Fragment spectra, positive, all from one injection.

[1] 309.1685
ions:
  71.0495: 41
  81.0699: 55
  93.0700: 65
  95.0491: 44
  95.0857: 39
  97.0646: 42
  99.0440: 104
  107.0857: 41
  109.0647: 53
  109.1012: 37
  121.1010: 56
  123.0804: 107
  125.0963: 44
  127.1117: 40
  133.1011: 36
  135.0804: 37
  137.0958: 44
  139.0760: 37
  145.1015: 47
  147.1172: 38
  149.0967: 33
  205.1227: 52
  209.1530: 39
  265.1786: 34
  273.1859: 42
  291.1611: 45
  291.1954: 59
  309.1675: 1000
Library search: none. Formula: undetermined. Mass differences fit CO2 to 265.1786. Fragments with one fitting formula: 149.0967 C10H13O+, 147.1172 C11H15+, 145.1015 C11H13+, 139.0760 C8H11O2+, 135.0804 C9H11O+, 133.1011 C10H13+, 127.1117 C8H15O+, 125.0963 C8H13O+, 123.0804 C8H11O+, 121.1010 C9H13+, 109.1012 C8H13+, 109.0647 C7H9O+, 107.0857 C8H11+, 99.0440 C5H7O2+, 97.0646 C6H9O+, 95.0857 C7H11+, 95.0491 C6H7O+, 93.0700 C7H9+, 81.0699 C6H9+, 71.0495 C4H7O+. It comes off at 3.3 min.

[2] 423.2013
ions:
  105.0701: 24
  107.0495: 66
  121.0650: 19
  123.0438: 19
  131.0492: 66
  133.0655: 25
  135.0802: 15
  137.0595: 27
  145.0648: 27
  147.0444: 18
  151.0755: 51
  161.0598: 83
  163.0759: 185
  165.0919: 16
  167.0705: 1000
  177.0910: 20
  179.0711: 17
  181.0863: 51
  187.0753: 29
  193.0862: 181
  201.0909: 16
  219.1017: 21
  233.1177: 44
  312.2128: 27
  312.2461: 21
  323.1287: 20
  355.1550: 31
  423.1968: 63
Tentatively 5,5'-Dimethoxysecoisolariciresinol, COc1cc(CC(CO)C(CO)Cc2cc(OC)c(O)c(OC)c2)cc(OC)c1O (C22H30O8, [M+H]+). Class: Dibenzylbutane lignans. Estimated probability 0.56. It comes off at 2.9 min.
Chance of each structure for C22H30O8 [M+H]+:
5,5'-Dimethoxysecoisolariciresinol, COc1cc(CC(CO)C(CO)Cc2cc(OC)c(O)c(OC)c2)cc(OC)c1O 0.56
COc1cc(CC(O)C(O)CC(O)CCc2cc(OC)c(O)c(OC)c2)ccc1O 0.04
something else 0.40
Peak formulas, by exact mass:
107.0495 C7H7O+
131.0492 C9H7O+
151.0755 C9H11O2+
161.0598 C10H9O2+
163.0759 C10H11O2+
167.0705 C9H11O3+
181.0863 C10H13O3+
193.0862 C11H13O3+
233.1177 C14H17O3+

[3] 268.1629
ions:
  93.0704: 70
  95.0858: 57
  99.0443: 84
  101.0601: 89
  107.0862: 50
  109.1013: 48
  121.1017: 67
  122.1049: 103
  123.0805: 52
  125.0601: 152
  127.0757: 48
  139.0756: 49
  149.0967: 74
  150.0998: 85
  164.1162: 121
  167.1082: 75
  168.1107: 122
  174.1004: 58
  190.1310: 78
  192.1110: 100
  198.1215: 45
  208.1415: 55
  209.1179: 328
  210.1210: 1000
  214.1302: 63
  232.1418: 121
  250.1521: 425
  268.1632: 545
Ion formula C15H23O4+; adduct and structure open. What was isolated is the M+1 isotope of that ion. It comes off at 2.9 min.

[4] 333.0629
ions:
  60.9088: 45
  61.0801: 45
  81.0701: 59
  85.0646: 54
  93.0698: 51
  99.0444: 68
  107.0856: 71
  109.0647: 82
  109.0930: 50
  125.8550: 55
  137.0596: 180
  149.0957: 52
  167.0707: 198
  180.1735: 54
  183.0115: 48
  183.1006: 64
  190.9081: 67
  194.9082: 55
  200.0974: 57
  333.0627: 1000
[M+Na]+ of C12H14N4O4S; probably Sulfadimethoxine, COc1cc(NS(=O)(=O)c2ccc(N)cc2)nc(OC)n1 or a near isomer. Class: Benzene and substituted derivatives. This ion alone may not settle the call. Estimated probability 0.88. It comes off at 3.3 min.
Peak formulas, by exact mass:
81.0701 C6H9+
85.0646 C5H9O+
93.0698 C7H9+
99.0444 C5H7O2+
107.0856 C8H11+
109.0647 C7H9O+
137.0596 C8H9O2+
149.0957 C10H13O+
167.0707 C9H11O3+
183.0115 C8H7O3S+
183.1006 C8H13N3O2+•
333.0627 C12H14N4NaO4S+ precursor

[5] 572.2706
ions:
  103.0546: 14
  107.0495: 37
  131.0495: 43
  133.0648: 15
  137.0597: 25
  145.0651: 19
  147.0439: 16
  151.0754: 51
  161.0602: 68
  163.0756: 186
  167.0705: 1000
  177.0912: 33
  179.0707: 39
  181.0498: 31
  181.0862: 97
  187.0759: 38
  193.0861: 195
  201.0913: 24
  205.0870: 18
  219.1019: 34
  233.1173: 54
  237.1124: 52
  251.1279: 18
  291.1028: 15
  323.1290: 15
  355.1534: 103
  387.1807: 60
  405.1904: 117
[M+NH4]+ of C27H38O12; a weak lead is Ssioriside, COc1cc(CC(CO)C(COC2OCC(O)C(O)C2O)Cc2cc(OC)c(O)c(OC)c2)cc(OC)c1O or something close to it. Class: Lignan glycosides. Estimated probability 0.69. It comes off at 2.9 min.
Chance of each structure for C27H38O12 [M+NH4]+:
Ssioriside, COc1cc(CC(CO)C(COC2OCC(O)C(O)C2O)Cc2cc(OC)c(O)c(OC)c2)cc(OC)c1O 0.69
something else 0.31
Peak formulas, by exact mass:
131.0495 C9H7O+
151.0754 C9H11O2+
161.0602 C10H9O2+
163.0756 C10H11O2+
167.0705 C9H11O3+
181.0862 C10H13O3+
193.0861 C11H13O3+
233.1173 C14H17O3+
237.1124 C13H17O4+
405.1904 C22H29O7+

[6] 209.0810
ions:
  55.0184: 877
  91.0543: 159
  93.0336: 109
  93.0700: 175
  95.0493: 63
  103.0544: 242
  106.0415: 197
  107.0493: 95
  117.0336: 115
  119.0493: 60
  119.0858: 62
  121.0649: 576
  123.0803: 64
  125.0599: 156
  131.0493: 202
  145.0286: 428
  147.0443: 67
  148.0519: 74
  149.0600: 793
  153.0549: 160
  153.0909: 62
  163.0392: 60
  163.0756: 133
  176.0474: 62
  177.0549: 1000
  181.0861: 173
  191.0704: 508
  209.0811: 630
[M+H]+ of C11H12O4, probably Sinapaldehyde, COc1cc(C=CC=O)cc(OC)c1O. Class: Phenols. Estimated probability 0.84. It comes off at 3.0 min.
Chance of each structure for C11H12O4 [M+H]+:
Sinapaldehyde, COc1cc(C=CC=O)cc(OC)c1O 0.84
something else 0.16
Peak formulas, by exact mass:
55.0184 C3H3O+
91.0543 C7H7+ benzyl/tropylium
93.0336 C6H5O+
93.0700 C7H9+
95.0493 C6H7O+
103.0544 C8H7+
106.0415 C7H6O+•
107.0493 C7H7O+
117.0336 C8H5O+
119.0493 C8H7O+
119.0858 C9H11+
121.0649 C8H9O+
123.0803 C8H11O+
125.0599 C7H9O2+
131.0493 C9H7O+
145.0286 C9H5O2+
147.0443 C9H7O2+ coumaroyl acylium
149.0600 C9H9O2+
153.0549 C8H9O3+ from *c1cc(OC)c(O)c(OC)c1
153.0909 C9H13O2+
163.0392 C9H7O3+ caffeoyl acylium
163.0756 C10H11O2+
177.0549 C10H9O3+ feruloyl acylium
181.0861 C10H13O3+
191.0704 C11H11O3+
209.0811 C11H13O4+ precursor

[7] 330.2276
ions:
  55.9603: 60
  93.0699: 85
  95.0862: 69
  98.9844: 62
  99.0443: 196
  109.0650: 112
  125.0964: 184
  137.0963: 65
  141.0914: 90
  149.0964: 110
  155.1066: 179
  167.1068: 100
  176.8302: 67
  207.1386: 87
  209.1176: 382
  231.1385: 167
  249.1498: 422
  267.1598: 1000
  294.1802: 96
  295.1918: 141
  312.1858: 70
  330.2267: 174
Ion C17H32NO5+, likely [M+NH4]+ of C17H28O5; structure open. A better scan would help confirm this. Estimated probability 0.85. It comes off at 3.0 min.
Peak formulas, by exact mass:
93.0699 C7H9+
95.0862 C7H11+
99.0443 C5H7O2+
109.0650 C7H9O+
125.0964 C8H13O+
137.0963 C9H13O+
141.0914 C8H13O2+
149.0964 C10H13O+
155.1066 C9H15O2+
167.1068 C10H15O2+
231.1385 C15H19O2+
249.1498 C15H21O3+
267.1598 C15H23O4+
295.1918 C17H27O4+
330.2267 C17H32NO5+ precursor

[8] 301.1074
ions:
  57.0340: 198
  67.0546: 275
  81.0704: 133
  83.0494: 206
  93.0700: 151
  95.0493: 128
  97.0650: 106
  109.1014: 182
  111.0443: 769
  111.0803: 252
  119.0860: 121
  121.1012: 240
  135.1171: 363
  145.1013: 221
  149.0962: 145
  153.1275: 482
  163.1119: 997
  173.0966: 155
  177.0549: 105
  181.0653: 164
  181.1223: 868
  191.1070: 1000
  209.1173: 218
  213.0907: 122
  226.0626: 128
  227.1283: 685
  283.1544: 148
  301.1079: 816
Best ion formula, uncertain: C17H17O5+. It comes off at 3.0 min.

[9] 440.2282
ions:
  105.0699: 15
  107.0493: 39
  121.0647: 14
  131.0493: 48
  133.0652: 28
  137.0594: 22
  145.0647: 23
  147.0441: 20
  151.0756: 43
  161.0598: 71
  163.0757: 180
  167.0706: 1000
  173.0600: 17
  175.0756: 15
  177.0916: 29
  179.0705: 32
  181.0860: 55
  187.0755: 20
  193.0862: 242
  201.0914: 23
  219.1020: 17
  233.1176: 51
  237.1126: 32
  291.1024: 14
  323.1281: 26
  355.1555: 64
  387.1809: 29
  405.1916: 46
Tentatively 5,5'-Dimethoxysecoisolariciresinol, COc1cc(CC(CO)C(CO)Cc2cc(OC)c(O)c(OC)c2)cc(OC)c1O (C22H30O8, [M+NH4]+). Class: Dibenzylbutane lignans. Estimated probability 0.54. It comes off at 3.0 min.
Chance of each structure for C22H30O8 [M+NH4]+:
5,5'-Dimethoxysecoisolariciresinol, COc1cc(CC(CO)C(CO)Cc2cc(OC)c(O)c(OC)c2)cc(OC)c1O 0.54
something else 0.46
Peak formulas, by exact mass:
131.0493 C9H7O+
151.0756 C9H11O2+
161.0598 C10H9O2+
163.0757 C10H11O2+
167.0706 C9H11O3+
181.0860 C10H13O3+
193.0862 C11H13O3+
233.1176 C14H17O3+
355.1555 C21H23O5+
405.1916 C22H29O7+

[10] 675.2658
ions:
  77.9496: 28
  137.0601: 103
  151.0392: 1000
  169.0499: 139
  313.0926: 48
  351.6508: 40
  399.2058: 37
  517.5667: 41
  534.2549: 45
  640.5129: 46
[M+H]+ of C34H42O14; a weak lead is COc1cc(CC(CO)C(CO)Cc2ccc(OC3OC(COC(=O)c4ccc(O)c(OC)c4)C(O)C(O)C3O)c(OC)c2)ccc1O or something close to it. Estimated probability 0.52. It comes off at 3.3 min.
Chance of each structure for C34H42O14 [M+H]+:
COc1cc(CC(CO)C(CO)Cc2ccc(OC3OC(COC(=O)c4ccc(O)c(OC)c4)C(O)C(O)C3O)c(OC)c2)ccc1O 0.41
something else 0.59
Peak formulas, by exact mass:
137.0601 C8H9O2+
151.0392 C8H7O3+
169.0499 C8H9O4+
313.0926 C14H17O8+

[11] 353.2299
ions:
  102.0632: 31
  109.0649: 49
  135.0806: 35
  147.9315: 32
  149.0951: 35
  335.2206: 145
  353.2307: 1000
Ion C18H34NaO5+, likely [M+Na]+ of C18H34O5; structure open. A better scan would help confirm this. Estimated probability 0.71. It comes off at 3.0 min.
Peak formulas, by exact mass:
109.0649 C7H9O+
135.0806 C9H11O+
335.2206 C18H32NaO4+
353.2307 C18H34NaO5+ precursor

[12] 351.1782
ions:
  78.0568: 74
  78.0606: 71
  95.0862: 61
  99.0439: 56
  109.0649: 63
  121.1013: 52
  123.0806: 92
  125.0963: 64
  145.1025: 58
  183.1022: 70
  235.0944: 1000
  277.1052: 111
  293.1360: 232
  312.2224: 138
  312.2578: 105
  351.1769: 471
Ion C17H28NaO6+, likely [M+Na]+ of C17H28O6; structure open. A better scan would help confirm this. Estimated probability 0.83. It comes off at 3.2 min.
Peak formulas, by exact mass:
95.0862 C7H11+
99.0439 C5H7O2+
109.0649 C7H9O+
121.1013 C9H13+
123.0806 C8H11O+
125.0963 C8H13O+
183.1022 C10H15O3+
235.0944 C11H16NaO4+
277.1052 C13H18NaO5+
293.1360 C14H22NaO5+
351.1769 C17H28NaO6+ precursor

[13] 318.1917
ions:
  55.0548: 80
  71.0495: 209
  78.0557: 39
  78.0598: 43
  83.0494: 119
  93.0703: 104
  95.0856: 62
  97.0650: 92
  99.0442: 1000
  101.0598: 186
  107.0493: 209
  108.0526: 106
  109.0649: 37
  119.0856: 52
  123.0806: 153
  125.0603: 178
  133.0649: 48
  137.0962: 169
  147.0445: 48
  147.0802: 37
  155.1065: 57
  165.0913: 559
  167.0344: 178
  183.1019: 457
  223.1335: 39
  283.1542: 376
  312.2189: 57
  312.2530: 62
Ion C15H28NO6+, likely [M+NH4]+ of C15H24O6; structure open. Estimated probability 0.88. It comes off at 3.0 min.
Peak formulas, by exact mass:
55.0548 C4H7+
71.0495 C4H7O+
83.0494 C5H7O+
93.0703 C7H9+
95.0856 C7H11+
97.0650 C6H9O+
99.0442 C5H7O2+
101.0598 C5H9O2+
107.0493 C7H7O+
119.0856 C9H11+
123.0806 C8H11O+
125.0603 C7H9O2+
133.0649 C9H9O+
137.0962 C9H13O+
147.0445 C9H7O2+
155.1065 C9H15O2+
165.0913 C10H13O2+
167.0344 C8H7O4+
183.1019 C10H15O3+
283.1542 C15H23O5+

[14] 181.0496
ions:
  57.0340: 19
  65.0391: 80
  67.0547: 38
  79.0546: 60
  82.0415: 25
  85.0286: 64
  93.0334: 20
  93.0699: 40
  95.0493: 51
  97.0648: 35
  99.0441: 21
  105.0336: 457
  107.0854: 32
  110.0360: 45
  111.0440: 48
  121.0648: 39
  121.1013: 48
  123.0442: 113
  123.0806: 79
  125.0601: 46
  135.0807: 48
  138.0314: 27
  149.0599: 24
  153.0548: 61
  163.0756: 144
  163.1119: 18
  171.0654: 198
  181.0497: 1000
Tentatively Syringic acid, COc1cc(C(=O)O)cc(OC)c1O (C9H10O5, [M+H-H2O]+). Estimated probability 0.53. It comes off at 3.3 min.
Chance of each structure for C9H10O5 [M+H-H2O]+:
Syringic acid, COc1cc(C(=O)O)cc(OC)c1O 0.53
3-Hydroxy-4,5-dimethoxybenzoic acid, COc1cc(C(=O)O)cc(O)c1OC 0.03
something else 0.44
Peak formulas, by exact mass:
57.0340 C3H5O+
65.0391 C5H5+
67.0547 C5H7+
79.0546 C6H7+
85.0286 C4H5O2+
93.0334 C6H5O+
93.0699 C7H9+
95.0493 C6H7O+
97.0648 C6H9O+
99.0441 C5H7O2+
105.0336 C7H5O+
111.0440 C6H7O2+
123.0442 C7H7O2+
125.0601 C7H9O2+
153.0548 C8H9O3+
181.0497 C9H9O4+ precursor

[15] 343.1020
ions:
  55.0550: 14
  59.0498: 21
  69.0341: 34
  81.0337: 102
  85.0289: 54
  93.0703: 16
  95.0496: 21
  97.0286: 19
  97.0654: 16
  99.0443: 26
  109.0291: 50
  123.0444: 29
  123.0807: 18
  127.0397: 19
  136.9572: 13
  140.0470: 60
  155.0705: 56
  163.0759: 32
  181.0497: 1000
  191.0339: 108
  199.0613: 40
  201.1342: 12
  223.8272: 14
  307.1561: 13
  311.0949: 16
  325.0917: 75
[M+H-H2O]+ of C15H20O10; a weak lead is COc1cc(C(=O)OCC2OC(O)C(O)C(O)C2O)cc(OC)c1O or something close to it. Class: Tannins. Estimated probability 0.58. It comes off at 3.0 min.
Chance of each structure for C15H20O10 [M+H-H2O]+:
COc1cc(C(=O)OCC2OC(O)C(O)C(O)C2O)cc(OC)c1O 0.58
Benzoic acid + 1O, 2MeO, O-Hex, COc1cc(C(=O)OC2OC(CO)C(O)C(O)C2O)cc(OC)c1O 0.05
something else 0.37
Peak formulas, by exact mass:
81.0337 C5H5O+
85.0289 C4H5O2+
109.0291 C6H5O2+
155.0705 C8H11O3+
181.0497 C9H9O4+
191.0339 C10H7O4+
325.0917 C15H17O8+

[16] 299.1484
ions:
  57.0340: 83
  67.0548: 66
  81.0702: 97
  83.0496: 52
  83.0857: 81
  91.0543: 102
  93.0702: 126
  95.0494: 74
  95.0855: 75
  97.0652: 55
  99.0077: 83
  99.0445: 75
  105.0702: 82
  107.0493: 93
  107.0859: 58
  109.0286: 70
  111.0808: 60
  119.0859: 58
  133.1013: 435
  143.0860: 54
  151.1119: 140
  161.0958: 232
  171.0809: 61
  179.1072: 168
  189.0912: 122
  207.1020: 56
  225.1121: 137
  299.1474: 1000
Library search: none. Formula: undetermined. Mass differences fit C6H12O6 to 119.0859. Fragments with one fitting formula: 151.1119 C10H15O+, 143.0860 C11H11+, 133.1013 C10H13+, 119.0859 C9H11+, 111.0808 C7H11O+, 109.0286 C6H5O2+, 107.0859 C8H11+, 107.0493 C7H7O+, 105.0702 C8H9+, 99.0445 C5H7O2+, 99.0077 C4H3O3+, 97.0652 C6H9O+, 95.0855 C7H11+, 95.0494 C6H7O+, 93.0702 C7H9+, 91.0543 C7H7+, 83.0857 C6H11+, 83.0496 C5H7O+, 81.0702 C6H9+, 67.0548 C5H7+, 57.0340 C3H5O+. It comes off at 3.2 min.

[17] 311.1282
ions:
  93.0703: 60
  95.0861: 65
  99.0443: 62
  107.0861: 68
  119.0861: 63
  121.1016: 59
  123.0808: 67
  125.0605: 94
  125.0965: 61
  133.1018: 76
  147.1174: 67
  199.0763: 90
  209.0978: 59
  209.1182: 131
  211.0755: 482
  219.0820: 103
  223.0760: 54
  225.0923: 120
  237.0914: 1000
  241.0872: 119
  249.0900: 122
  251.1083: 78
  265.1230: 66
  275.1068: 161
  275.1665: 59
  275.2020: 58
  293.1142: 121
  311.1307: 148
Ion C19H19O4+, likely [M+H]+ of C19H18O4; structure open. Estimated probability 0.86. It comes off at 3.0 min.
Chance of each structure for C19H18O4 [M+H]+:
O=C1CCc2ccc(O)c(c2)-c2cc(ccc2O)CCC2OC12 0.09
O=C1C=CC(O)Cc2ccc(O)c(c2)-c2cc(ccc2O)CC1 0.07
O=C1C=CCCc2ccc(O)c(c2)-c2cc(ccc2O)CC1O 0.05
O=C1Cc2ccc(O)c(c2)-c2cc(ccc2O)CCCC2OC12 0.05
something else 0.74
Peak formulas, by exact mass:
93.0703 C7H9+
95.0861 C7H11+
99.0443 C5H7O2+
107.0861 C8H11+
119.0861 C9H11+
121.1016 C9H13+
123.0808 C8H11O+
125.0605 C7H9O2+
125.0965 C8H13O+
133.1018 C10H13+
147.1174 C11H15+
199.0763 C13H11O2+
211.0755 C14H11O2+
223.0760 C15H11O2+
225.0923 C15H13O2+
237.0914 C16H13O2+
241.0872 C15H13O3+
265.1230 C18H17O2+
275.1068 C19H15O2+
311.1307 C19H19O4+ precursor

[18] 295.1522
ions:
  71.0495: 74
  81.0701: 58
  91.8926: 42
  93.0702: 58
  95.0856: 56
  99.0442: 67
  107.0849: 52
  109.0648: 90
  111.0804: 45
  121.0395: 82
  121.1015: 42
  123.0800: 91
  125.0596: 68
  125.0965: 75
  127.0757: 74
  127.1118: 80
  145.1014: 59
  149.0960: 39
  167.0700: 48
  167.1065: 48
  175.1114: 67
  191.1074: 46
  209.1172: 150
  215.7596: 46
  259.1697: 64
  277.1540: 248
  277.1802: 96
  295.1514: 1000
Ion formula C14H24NaO5+; adduct and structure open. This ion alone may not settle the call. Estimated probability 0.91. It comes off at 3.2 min.
Peak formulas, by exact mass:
71.0495 C4H7O+
81.0701 C6H9+
93.0702 C7H9+
95.0856 C7H11+
99.0442 C5H7O2+
107.0849 C8H11+
109.0648 C7H9O+
111.0804 C7H11O+
121.1015 C9H13+
123.0800 C8H11O+
125.0596 C7H9O2+
125.0965 C8H13O+
127.0757 C7H11O2+
127.1118 C8H15O+
145.1014 C11H13+
149.0960 C10H13O+
167.0700 C9H11O3+
167.1065 C10H15O2+
175.1114 C12H15O+
191.1074 C12H15O2+
209.1172 C12H17O3+
295.1514 C14H24NaO5+ precursor

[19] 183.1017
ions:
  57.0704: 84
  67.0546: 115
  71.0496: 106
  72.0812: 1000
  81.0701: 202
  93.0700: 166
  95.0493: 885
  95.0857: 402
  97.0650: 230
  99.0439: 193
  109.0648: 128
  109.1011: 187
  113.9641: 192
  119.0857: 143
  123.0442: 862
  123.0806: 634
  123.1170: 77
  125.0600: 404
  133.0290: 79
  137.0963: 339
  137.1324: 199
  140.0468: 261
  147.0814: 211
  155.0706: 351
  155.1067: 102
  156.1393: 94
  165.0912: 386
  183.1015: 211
Ion formula C10H15O3+; adduct and structure open. Estimated probability 0.99. It comes off at 3.2 min.
Peak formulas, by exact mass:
57.0704 C4H9+
67.0546 C5H7+
71.0496 C4H7O+
81.0701 C6H9+
93.0700 C7H9+
95.0493 C6H7O+
95.0857 C7H11+
97.0650 C6H9O+
99.0439 C5H7O2+
109.0648 C7H9O+
109.1011 C8H13+
119.0857 C9H11+
123.0442 C7H7O2+
123.0806 C8H11O+
125.0600 C7H9O2+
137.0963 C9H13O+
140.0468 C7H8O3+•
147.0814 C10H11O+
155.0706 C8H11O3+
155.1067 C9H15O2+
165.0912 C10H13O2+
183.1015 C10H15O3+ precursor

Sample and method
Source: Homo sapiens
Instrument: Q Exactive
Material: skin swab
Study: Pharm vs Control Skin study
